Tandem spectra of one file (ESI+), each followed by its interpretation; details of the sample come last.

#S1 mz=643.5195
high: 262.254	500.485	518.495
mid: 280.265	501.487	516.480	519.498
low: 95.086	109.100	126.032	245.228	256.264	260.237 [C18H30N+]	263.256	281.267	334.313	498.468 [C34H60NO+]	499.468	502.488	517.481	520.502	625.510
Annotation?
Tentatively CCCCCCCCCC=CCCC=CC(O)C(COP(=O)(O)CCN)NC(=O)CCCCCCCCCCCCCCC or a related isomer (C36H71N2O5P, [M+H]+). Class: Sphingolipids. Estimated probability 0.51. Observed at 10.0 min.
Candidates for C36H71N2O5P [M+H]+, with the chance of each: CCCCCCCCCC=CCCC=CC(O)C(COP(=O)(O)CCN)NC(=O)CCCCCCCCCCCCCCC: 0.26; other: 0.74

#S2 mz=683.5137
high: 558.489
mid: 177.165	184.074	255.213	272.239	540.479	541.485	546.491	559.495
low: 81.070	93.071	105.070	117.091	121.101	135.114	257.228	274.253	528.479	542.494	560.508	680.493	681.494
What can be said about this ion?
Fragments with one fitting formula: 121.101 C9H13+, 81.070 C6H9+. Observed at 9.5 min.

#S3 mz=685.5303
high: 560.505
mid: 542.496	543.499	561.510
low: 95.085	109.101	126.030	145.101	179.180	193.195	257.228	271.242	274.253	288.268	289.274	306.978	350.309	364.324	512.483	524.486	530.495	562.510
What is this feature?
Fragments with one fitting formula: 95.085 C7H11+. Tentative formulas, best first: C38H74N2O6P+ 0.27. Observed at 9.8 min.

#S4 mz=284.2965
high: 284.295 [precursor]
low: 70.064 [C4H8N+]	83.085 [C6H11+]	84.081 [C5H10N+]	85.105	97.103	98.095 [C6H12N+]	112.112 [C7H14N+]	115.054	135.045	140.146	143.050	171.043	201.055	210.223	210.884	224.238 [C15H30N+ (C3H8O lost)]	238.256	266.283 [C18H36N+ (H2O lost)]	267.288
What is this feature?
C18H38NO+; most likely C18H37NO as [M+H]+. No structure assigned. Estimated probability 0.83. Observed at 9.8 min.

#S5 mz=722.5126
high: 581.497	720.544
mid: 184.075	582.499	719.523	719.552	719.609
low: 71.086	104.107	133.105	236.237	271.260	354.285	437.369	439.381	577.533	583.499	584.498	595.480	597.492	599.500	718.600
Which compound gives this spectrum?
Tentative composition C41H73NO7P+. A better scan would help confirm this. Observed at 10.5 min.

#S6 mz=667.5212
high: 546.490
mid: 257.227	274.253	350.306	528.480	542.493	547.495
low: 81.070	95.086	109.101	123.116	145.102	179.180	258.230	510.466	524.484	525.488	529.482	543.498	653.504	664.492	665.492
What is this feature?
Fragments with one fitting formula: 95.086 C7H11+, 81.070 C6H9+. Observed at 9.7 min.

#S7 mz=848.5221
high: 665.456	789.449	848.523 [precursor]
mid: 146.982 [C2H5NaO4P+]	666.461	790.454 [C45H68NaO8P+•]
low: 86.096 [C5H12N+]	164.993 [C2H7NaO5P+]	184.074	359.262	461.211	487.226	524.312	643.475	644.476	667.462	791.456	845.586	846.072
Which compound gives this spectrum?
Probably PC 40:10, C48H76NO8P, as [M+Na]+. Estimated probability 0.74. Observed at 9.7 min.

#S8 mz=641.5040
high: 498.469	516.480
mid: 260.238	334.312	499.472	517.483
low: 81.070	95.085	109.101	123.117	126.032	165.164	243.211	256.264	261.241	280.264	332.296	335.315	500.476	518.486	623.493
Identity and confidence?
Fragments with one fitting formula: 123.117 C9H15+, 109.101 C8H13+, 95.085 C7H11+. Observed at 9.5 min.

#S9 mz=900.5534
high: 717.490	718.491	841.481 [C49H71NaO8P+ (C3H9N lost)]	900.554 [precursor]
mid: 146.981 [C2H5NaO4P+]	184.074	695.507	842.485
low: 86.098	185.078	305.981	513.238	550.333	595.490	696.514	719.495	815.558	816.056	841.371	843.489	896.599	898.623
Identity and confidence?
Composition C52H80NNaO8P+; not identified further. Estimated probability 0.97. Observed at 10.3 min.

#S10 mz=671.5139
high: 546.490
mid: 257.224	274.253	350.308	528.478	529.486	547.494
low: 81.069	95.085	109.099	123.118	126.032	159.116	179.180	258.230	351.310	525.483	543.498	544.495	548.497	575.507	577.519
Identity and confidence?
Fragments with one fitting formula: 95.085 C7H11+, 81.069 C6H9+. Observed at 9.5 min.

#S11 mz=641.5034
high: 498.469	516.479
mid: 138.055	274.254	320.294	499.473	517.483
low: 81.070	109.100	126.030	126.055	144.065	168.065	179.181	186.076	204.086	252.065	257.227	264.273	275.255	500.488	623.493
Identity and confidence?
Fragments with one fitting formula: 168.065 C8H10NO3+, 144.065 C6H10NO3+, 138.055 C7H8NO2+, 126.055 C6H8NO2+, 81.070 C6H9+. Tentative formulas, best first: C36H70N2O5P+ 0.25. Observed at 9.4 min.

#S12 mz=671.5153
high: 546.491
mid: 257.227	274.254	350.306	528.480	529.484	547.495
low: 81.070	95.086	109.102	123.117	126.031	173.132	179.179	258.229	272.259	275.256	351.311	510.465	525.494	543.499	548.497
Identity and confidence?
Fragments with one fitting formula: 95.086 C7H11+, 81.070 C6H9+. Observed at 9.5 min.

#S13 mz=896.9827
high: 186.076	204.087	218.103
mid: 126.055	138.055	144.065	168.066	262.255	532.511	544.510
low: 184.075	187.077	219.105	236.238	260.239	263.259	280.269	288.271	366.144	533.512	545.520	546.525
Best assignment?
Fragments with one fitting formula: 168.066 C8H10NO3+, 144.065 C6H10NO3+, 138.055 C7H8NO2+. Observed at 9.3 min.

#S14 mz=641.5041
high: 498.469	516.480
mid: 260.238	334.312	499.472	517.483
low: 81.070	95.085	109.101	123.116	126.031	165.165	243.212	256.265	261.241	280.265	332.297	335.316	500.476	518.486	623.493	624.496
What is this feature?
Fragments with one fitting formula: 123.116 C9H15+, 109.101 C8H13+, 95.085 C7H11+. Observed at 9.6 min.

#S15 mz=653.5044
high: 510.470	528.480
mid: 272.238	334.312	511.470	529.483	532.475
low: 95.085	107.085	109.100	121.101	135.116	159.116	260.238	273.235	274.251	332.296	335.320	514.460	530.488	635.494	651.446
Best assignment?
Fragments with one fitting formula: 121.101 C9H13+, 107.085 C8H11+, 95.085 C7H11+. Observed at 9.3 min.

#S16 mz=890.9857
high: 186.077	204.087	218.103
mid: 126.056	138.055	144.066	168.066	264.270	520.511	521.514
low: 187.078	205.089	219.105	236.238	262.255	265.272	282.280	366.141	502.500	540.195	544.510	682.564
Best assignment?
Fragments with one fitting formula: 168.066 C8H10NO3+, 144.066 C6H10NO3+, 138.055 C7H8NO2+, 126.056 C6H8NO2+. Observed at 9.3 min.

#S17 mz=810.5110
high: 184.074 [C5H15NO4P+]
mid: 669.489 [C45H65O4+]
low: 185.078	337.106 [C20H17O5+]	385.274 [C25H37O3+]	386.280	643.475	670.497 [C41H69NO4P+]	671.495	808.584
Best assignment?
Tentative composition C47H73NO8P+. Class: Glycerophospholipids. Estimated probability 0.79. Observed at 9.8 min.

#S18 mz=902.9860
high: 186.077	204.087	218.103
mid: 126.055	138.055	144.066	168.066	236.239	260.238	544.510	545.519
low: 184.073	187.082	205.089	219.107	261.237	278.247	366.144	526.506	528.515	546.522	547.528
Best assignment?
Fragments with one fitting formula: 144.066 C6H10NO3+, 126.055 C6H8NO2+. Observed at 9.3 min.

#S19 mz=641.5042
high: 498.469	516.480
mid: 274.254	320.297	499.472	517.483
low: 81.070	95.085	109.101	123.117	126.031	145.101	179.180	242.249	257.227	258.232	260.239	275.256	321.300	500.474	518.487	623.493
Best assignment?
Fragments with one fitting formula: 123.117 C9H15+, 95.085 C7H11+, 81.070 C6H9+. Observed at 9.4 min.

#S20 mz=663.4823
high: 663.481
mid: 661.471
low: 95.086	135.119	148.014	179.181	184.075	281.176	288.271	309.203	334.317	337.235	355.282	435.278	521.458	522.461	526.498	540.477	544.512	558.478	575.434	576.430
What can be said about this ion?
Composition C39H67O8+; not identified further. A better scan would help confirm this. Observed at 10.3 min.

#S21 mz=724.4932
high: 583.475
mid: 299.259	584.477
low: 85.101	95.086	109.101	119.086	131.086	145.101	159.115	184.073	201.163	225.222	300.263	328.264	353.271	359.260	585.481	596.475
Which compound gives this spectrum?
Composition C40H71NO8P+; not identified further. Observed at 10.1 min.

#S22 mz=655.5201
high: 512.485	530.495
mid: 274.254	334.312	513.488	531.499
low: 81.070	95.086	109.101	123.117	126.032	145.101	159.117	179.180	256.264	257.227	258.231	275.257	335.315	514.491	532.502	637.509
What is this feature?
Fragments with one fitting formula: 95.086 C7H11+, 81.070 C6H9+. Observed at 9.8 min.

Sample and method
Source given for the study: food metagenome
Mass spectrometer: maXis
Method: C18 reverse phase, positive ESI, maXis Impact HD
Material: food
Extract: ethanol-water
Project: GFOP - Food - Plate1-26;28
